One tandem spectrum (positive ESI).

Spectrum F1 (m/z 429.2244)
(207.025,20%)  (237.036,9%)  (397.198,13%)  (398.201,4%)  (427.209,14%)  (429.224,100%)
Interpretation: Tentative composition C23H34NaO6+. Estimated probability 0.68. Elutes at 604 s.
Fragment ions: m/z 429.224 C23H34NaO6+ (precursor) | m/z 397.198 C22H30NaO5+ loss of CH4O | m/z 237.036 C9H10NaO6+ | m/z 207.025 C8H8NaO5+

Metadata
Organism or sample type: Ircinia (sponge)
Extract: dichloromethane-methanol (1:1)
Method: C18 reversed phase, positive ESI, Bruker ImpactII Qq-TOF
Setting: Solomon Islands
Material: frozen sponge tissue
Data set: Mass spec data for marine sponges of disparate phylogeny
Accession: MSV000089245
